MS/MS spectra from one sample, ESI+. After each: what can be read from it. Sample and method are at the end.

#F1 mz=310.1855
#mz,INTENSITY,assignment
59.0495,60,C3H7O+
73.0646,2,
87.0441,98,C4H7O2+
89.0597,100,C4H9O2+
101.0598,21,C5H9O2+
103.0389,98,C4H7O3+
103.0753,39,C5H11O2+
117.0546,11,C5H9O3+
121.0860,9,C5H13O3+
131.0704,10,C6H11O3+
133.0859,48,C6H13O3+
147.0652,3,
147.1011,7,C7H15O3+
177.1123,14,C8H17O4+
207.1231,11,C9H19O5+
235.1172,10,C10H19O6+ (C3H9NO lost)
293.1585,9,C13H25O7+ (NH3 lost)
293.1865,3,
Assignment: Best ion formula, uncertain: C13H28NO7+. Eluted at 2.7 min.

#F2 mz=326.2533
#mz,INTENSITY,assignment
59.0496,100,C3H7O+
87.0441,9,C4H7O2+
89.0598,74,C4H9O2+
101.0598,12,C5H9O2+
101.0957,2,
103.0389,6,C4H7O3+
103.0753,84,C5H11O2+
107.0703,5,C4H11O3+
117.0910,10,C6H13O2+
133.0859,2,
147.1014,35,C7H15O3+
161.1171,19,C8H17O3+
165.1124,8,C7H17O4+
205.1430,8,
223.1541,10,C10H23O5+
281.1956,57,C13H29O6+ (C2H7N lost)
281.2273,2,
282.1993,6,
Assignment: Best ion formula, uncertain: C15H36NO6+. Eluted at 2.7 min.

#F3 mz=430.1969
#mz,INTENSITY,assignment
70.0654,4,C4H8N+
74.0603,25,C3H8NO+
87.0442,4,
89.0595,3,
120.0808,17,C8H10N+
136.0757,100,C8H10NO+
166.0863,27,C9H12NO2+
175.0863,3,
192.1017,81,C11H14NO2+
193.1055,4,
202.0859,8,C12H12NO2+
231.1127,2,
237.1234,61,C12H17N2O3+
238.1261,3,
247.1078,2,
249.1229,3,
265.1180,32,C13H17N2O4+
267.1335,21,C13H19N2O4+
Assignment: [M+H]+ of C22H27N3O6; probably Tyr-Thr-Phe, CC(O)C(NC(=O)C(N)Cc1ccc(O)cc1)C(=O)NC(Cc1ccccc1)C(=O)O or a near isomer. Likely class: Carboxylic acids and derivatives. Eluted at 2.7 min.
Ranked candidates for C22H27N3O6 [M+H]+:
  Tyr-Thr-Phe, CC(O)C(NC(=O)C(N)Cc1ccc(O)cc1)C(=O)NC(Cc1ccccc1)C(=O)O 76%
  other 24%

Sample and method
Source: Homo sapiens
Instrument: Q Exactive
Study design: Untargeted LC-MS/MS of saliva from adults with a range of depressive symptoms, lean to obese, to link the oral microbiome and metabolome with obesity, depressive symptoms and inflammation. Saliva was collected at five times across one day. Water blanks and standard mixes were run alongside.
This injection: extract: 80% methanol; material: saliva; time: waking
Data set: SEED - Saliva Dataset
MassIVE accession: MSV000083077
